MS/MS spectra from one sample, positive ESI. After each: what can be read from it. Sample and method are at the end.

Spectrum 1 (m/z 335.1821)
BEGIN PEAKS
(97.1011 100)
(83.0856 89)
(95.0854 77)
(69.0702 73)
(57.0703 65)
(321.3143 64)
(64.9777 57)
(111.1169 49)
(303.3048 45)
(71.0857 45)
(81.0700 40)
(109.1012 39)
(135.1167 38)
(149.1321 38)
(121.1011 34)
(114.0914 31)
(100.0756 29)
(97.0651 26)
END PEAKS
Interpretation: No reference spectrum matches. No confident formula. Low-mass fragments fit 149.1321 C11H17+, 135.1167 C10H15+, 121.1011 C9H13+, 114.0914 C6H12NO+, 111.1169 C8H15+, 109.1012 C8H13+, 100.0756 C5H10NO+, 97.1011 C7H13+, 97.0651 C6H9O+, 95.0854 C7H11+, 83.0856 C6H11+, 81.0700 C6H9+, 71.0857 C5H11+, 69.0702 C5H9+, 57.0703 C4H9+. RT = 9.0 min

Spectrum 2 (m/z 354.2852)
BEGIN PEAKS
(103.0753 100) C5H11O2+
(59.0496 19) C3H7O+
(136.1697 11)
(87.0439 9) C4H7O2+
(302.2806 7)
END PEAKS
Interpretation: C17H40NO6+; most likely C17H36O6 as [M+NH4]+. No structure assigned. Class: Organooxygen compounds. This scan alone may not settle the call. Estimated probability 0.88. RT = 5.7 min.
Ranked candidates for C17H36O6 [M+NH4]+: CCCCOCCOCCOCOCCOCCOCCCC 0.38; none of these 0.62

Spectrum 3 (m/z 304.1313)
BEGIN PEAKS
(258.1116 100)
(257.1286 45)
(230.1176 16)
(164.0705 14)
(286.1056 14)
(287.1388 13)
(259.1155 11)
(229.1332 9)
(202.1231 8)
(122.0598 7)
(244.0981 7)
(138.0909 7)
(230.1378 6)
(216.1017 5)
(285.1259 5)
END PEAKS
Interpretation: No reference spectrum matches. No confident formula. Low-mass fragments fit 138.0909 C8H12NO+, 122.0598 C7H8NO+. RT = 3.5 min

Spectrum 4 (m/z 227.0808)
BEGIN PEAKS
(199.0865 100) C12H11N2O+ (CO lost)
(227.0816 89) precursor
(90.9766 16)
(156.1655 4)
(55.8945 3)
END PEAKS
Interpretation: C13H11N2O2+; most likely C13H10N2O2 as [M+H]+. No structure assigned. This scan alone may not settle the call. Estimated probability 0.72. RT = 2.5 min

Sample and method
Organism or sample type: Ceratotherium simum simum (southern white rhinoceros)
Mass spectrometer: Q Exactive
Method: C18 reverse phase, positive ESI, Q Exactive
Setting: zoo
Sex: female
Extract: methanol-water (1:1)
Latitude and longitude as deposited: 32.88 N, 117.23 W
Health: healthy
Material: feces
Dataset: SD Zoo - Rhino fecal samples 2019
Keywords: Rhino, fecal
MassIVE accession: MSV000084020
